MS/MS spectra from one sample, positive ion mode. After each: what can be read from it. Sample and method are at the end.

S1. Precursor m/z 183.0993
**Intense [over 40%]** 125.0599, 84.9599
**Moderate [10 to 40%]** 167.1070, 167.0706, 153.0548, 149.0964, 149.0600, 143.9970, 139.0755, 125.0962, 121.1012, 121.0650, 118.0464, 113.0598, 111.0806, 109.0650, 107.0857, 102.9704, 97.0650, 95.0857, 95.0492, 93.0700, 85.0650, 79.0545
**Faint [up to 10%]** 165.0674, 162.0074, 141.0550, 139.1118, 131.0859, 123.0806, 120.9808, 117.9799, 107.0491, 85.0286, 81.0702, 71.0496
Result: Tentative composition C6H11N6O+. This scan alone may not settle the call. Some main peaks are unassigned, so the spectrum may be mixed. Elutes at 59 s.

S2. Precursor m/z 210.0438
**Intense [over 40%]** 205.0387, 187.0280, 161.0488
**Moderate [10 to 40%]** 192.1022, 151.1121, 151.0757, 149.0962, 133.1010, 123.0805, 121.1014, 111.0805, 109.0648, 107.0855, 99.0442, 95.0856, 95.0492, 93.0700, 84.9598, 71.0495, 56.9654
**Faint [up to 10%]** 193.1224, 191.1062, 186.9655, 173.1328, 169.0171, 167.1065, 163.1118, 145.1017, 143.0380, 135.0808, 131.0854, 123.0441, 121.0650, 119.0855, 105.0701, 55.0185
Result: Reads as calcium adduct ion (CaC8H12NO3+). Elutes at 64 s.

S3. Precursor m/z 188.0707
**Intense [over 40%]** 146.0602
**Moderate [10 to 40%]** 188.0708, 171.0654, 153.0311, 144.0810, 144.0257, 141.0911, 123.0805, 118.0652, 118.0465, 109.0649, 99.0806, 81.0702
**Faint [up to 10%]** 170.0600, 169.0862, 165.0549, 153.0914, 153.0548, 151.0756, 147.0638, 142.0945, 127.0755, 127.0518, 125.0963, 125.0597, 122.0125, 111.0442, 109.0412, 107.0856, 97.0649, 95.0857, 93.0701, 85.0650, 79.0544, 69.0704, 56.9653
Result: The ion is C11H10NO2+. Elutes at 57 s.

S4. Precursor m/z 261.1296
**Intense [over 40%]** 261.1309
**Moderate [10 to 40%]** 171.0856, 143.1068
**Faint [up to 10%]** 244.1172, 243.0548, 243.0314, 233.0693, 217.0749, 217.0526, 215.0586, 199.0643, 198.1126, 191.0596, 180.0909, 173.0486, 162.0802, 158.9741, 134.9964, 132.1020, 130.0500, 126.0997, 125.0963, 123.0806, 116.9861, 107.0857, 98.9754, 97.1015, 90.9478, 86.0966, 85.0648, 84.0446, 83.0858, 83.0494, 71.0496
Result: Low-mass fragments fit 107.0857 C8H11+, 97.1015 C7H13+, 85.0648 C5H9O+, 83.0858 C6H11+, 83.0494 C5H7O+, 71.0496 C4H7O+. Elutes at 59 s.

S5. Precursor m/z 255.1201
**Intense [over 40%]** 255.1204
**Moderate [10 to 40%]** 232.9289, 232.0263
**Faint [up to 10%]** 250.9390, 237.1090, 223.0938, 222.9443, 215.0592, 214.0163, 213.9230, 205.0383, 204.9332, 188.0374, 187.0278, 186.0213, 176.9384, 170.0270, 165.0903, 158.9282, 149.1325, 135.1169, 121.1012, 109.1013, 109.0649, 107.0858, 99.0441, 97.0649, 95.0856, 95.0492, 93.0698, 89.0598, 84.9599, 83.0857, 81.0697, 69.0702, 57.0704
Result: Neutral losses: H2O to 237.1090, CH4O to 223.0938. Low-mass fragments fit 109.1013 C8H13+, 99.0441 C5H7O2+, 97.0649 C6H9O+, 95.0856 C7H11+, 93.0698 C7H9+, 89.0598 C4H9O2+, 83.0857 C6H11+, 81.0697 C6H9+, 69.0702 C5H9+, 57.0704 C4H9+. Often a marker: 89.0598 (polyethylene glycol unit); isomers are possible. Elutes at 65 s.

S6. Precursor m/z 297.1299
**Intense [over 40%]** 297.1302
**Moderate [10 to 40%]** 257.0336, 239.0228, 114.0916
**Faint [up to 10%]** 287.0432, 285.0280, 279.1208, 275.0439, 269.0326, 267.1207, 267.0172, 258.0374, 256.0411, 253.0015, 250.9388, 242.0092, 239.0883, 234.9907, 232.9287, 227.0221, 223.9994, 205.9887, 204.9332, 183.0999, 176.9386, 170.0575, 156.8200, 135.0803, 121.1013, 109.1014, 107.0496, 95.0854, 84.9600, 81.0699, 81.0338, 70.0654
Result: Likely inorganic or metal-containing ion. This scan alone may not settle the call. Elutes at 63 s.

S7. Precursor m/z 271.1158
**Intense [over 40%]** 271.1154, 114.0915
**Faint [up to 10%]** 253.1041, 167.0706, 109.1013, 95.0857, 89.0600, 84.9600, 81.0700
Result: Tentative composition C11H20NaO6+. Elutes at 62 s.

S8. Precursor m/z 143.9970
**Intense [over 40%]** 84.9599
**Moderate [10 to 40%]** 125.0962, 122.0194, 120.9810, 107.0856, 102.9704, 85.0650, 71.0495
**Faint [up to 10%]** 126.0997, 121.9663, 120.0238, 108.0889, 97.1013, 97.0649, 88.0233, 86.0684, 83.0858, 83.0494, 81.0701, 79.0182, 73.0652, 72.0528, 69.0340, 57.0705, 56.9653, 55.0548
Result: Reads as calcium adduct ion (CaC3H6NO3+). Elutes at 65 s.

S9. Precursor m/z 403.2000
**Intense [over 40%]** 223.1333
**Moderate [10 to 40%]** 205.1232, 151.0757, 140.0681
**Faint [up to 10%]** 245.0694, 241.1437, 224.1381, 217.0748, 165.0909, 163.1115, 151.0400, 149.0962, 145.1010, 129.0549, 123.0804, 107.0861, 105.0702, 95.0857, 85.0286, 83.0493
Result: Low-mass fragments fit 145.1010 C11H13+, 129.0549 C6H9O3+, 85.0286 C4H5O2+. Elutes at 63 s.

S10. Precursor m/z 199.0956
**Intense [over 40%]** 181.0861 [C10H13O3+ (H2O lost)], 140.0469 [C7H8O3+•], 135.0806 [C9H11O+ (CH2O2 + H2O lost)], 95.0493 [C6H7O+]
**Moderate [10 to 40%]** 199.0950 [C10H15O4+ precursor], 163.0757 [C10H11O2+ (2 H2O lost)], 155.0704 [C8H11O3+ (C2H4O lost)], 153.0911 [C9H13O2+ (CH2O2 lost)], 146.9615, 139.0757 [C8H11O2+ (C2H4O2 lost)], 128.9509, 125.0027, 123.0443 [C7H7O2+ (C3H8O2 lost)], 121.0650 [C8H9O+ (C2H6O3 lost)], 111.0806 [C7H11O+ (C3H4O3 lost)], 109.0650 [C7H9O+ (C3H6O3 lost)], 107.0856 [C8H11+ (C2H4O4 lost)], 100.0759, 99.0806 [C6H11O+], 99.0442 [C5H7O2+], 97.0649 [C6H9O+], 93.0701 [C7H9+], 74.0968
**Faint [up to 10%]** 181.0506, 176.9829, 158.9613, 153.9562, 127.0756 [C7H11O2+ (C3H4O2 lost)], 125.0966, 123.0809, 88.9685, 84.9598, 83.0859 [C6H11+], 81.0702 [C6H9+], 79.0544 [C6H7+], 71.0496 [C4H7O+]
Result: C10H15O4+; most likely C10H14O4 as [M+H]+. No structure assigned. This scan alone may not settle the call. Elutes at 64 s.
Possible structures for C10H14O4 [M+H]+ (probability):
16% 1-(2-methyl-5-oxooxolan-2-yl)pentane-1,4-dione, CC(=O)CCC(=O)C1(C)CCC(=O)O1
4% CC1C2OC3(C)CC(=O)C1CC3(O)O2
3% decane-2,3,8,9-tetrone, CC(=O)C(=O)CCCCC(=O)C(C)=O
3% 2-(3-carboxy-2-hydroxypropyl)-3-methyl-2-cyclopentenone, CC1=C(CC(O)CC(=O)O)C(=O)CC1
74% other

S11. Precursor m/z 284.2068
**Intense [over 40%]** 239.1492 [C10H23O6+ (C2H7N lost)], 133.0861, 89.0598 [C4H9O2+]
**Moderate [10 to 40%]** 215.0596, 177.1128
**Faint [up to 10%]** 267.1570, 243.0548, 242.9950, 240.1526, 233.0704, 225.1103, 206.0707, 195.1236, 151.0968 [C6H15O4+], 125.0961, 121.1015, 121.0288, 114.0915, 107.0858, 99.0442 [C5H7O2+], 95.0858, 81.0701
Result: C12H30NO6+; most likely C12H26O6 as [M+NH4]+. No structure assigned. Likely class: Organooxygen compounds. Elutes at 60 s.
Possible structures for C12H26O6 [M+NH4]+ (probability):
30% 3,6,9,12,15-Pentaoxaheptadecan-1-ol, CCOCCOCCOCCOCCOCCO
70% other

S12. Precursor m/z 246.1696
**Intense [over 40%]** 246.1705 [C12H24NO4+ precursor], 217.0756, 187.0966 [C9H15O4+ (C3H9N lost)], 151.0757 [C9H11O2+ (C3H13NO2 lost)], 99.0441 [C5H7O2+]
**Moderate [10 to 40%]** 218.0786, 211.1332 [C12H19O3+ (H2O + NH3 lost)], 211.0966, 205.0393, 199.0642, 193.0863, 188.0706, 187.0274, 165.0913 [C10H13O2+ (C2H11NO2 lost)], 151.0394, 149.0962 [C10H13O+ (C2H11NO3 lost)], 147.0803 [C10H11O+ (C2H13NO3 lost)], 137.0966 [C9H13O+], 137.0598, 127.0756 [C7H11O2+], 125.0601 [C7H9O2+], 123.0803, 113.0599 [C6H9O2+], 111.0804 [C7H11O+], 111.0441 [C6H7O2+], 109.1015 [C8H13+], 109.0649 [C7H9O+], 107.0859 [C8H11+], 97.0651 [C6H9O+], 95.0856 [C7H11+], 95.0492 [C6H7O+], 93.0700 [C7H9+], 85.0651 [C5H9O+], 84.9598, 81.0700 [C6H9+], 67.0547 [C5H7+]
Result: C12H24NO4+; most likely C12H24NO4 as [M]+. No structure assigned. Elutes at 65 s.
Possible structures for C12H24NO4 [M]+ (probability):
12% 2-(6-carboxyhexanoyloxy)ethyl-trimethylazanium, C[N+](C)(C)CCOC(=O)CCCCCC(=O)O (in silico)
88% other

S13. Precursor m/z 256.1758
**Intense [over 40%]** 239.1492 [C10H23O6+ (NH3 lost)], 133.0861, 89.0599 [C4H9O2+ from *CCOCCO]
**Moderate [10 to 40%]** 140.0684
**Faint [up to 10%]** 250.9384, 239.1279, 232.9285, 216.0549, 215.0377, 205.0382, 195.1231 [C8H19O5+ from *OCCOCCOCCOCCO], 187.0277, 177.1123 [C8H17O4+ from *CCOCCOCCOCCO], 151.0968 [C6H15O4+ from *OCCOCCOCCO], 111.0804, 109.0647, 107.0857, 99.0441, 97.0650, 95.0854, 93.0698, 84.9598
Result: [M+NH4]+ of C10H22O6, probably pentaethylene glycol, OCCOCCOCCOCCOCCO. Likely class: Organooxygen compounds. Elutes at 58 s.
Possible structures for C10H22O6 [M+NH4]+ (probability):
79% pentaethylene glycol, OCCOCCOCCOCCOCCO
21% other

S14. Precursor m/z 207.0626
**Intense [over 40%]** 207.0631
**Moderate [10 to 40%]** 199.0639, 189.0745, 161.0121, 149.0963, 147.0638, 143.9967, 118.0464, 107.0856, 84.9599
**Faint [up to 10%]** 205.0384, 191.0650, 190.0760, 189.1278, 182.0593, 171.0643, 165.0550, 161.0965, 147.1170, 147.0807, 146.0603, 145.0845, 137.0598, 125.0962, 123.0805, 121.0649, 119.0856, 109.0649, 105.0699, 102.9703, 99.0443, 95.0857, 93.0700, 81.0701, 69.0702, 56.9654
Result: The ion is C9H12NaO4+. Another ion of the same compound would help confirm this. Elutes at 61 s.

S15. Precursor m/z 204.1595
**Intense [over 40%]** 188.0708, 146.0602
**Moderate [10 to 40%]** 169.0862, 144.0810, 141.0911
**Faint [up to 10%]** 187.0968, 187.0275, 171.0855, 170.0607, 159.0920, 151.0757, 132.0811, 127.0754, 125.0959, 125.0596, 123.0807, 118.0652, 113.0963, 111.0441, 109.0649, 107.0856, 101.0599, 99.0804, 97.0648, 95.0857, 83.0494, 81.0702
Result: Tentative composition C10H22NO3+. This scan alone may not settle the call. Some main peaks are unassigned, so the spectrum may be mixed. Elutes at 58 s.

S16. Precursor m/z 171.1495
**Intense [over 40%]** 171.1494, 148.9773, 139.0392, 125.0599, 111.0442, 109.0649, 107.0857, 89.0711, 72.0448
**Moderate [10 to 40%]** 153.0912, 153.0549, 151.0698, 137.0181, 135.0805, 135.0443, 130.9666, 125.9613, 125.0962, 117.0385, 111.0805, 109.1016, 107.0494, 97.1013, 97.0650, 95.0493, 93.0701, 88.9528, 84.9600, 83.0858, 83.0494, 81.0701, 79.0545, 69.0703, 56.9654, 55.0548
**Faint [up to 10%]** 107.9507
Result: Tentative composition C9H19N2O+. This scan alone may not settle the call. Elutes at 63 s.

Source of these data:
Organism: Homo sapiens
MS platform: Q Exactive
Preparation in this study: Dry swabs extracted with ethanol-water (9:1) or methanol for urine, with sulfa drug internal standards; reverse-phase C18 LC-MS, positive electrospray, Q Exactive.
Method: C18 positive ESI, Q Exactive
Material: nasal cavity
Extract: ethanol-water (9:1)
Clinical group: healthy
Title: Amerindians UrbanizationGradient
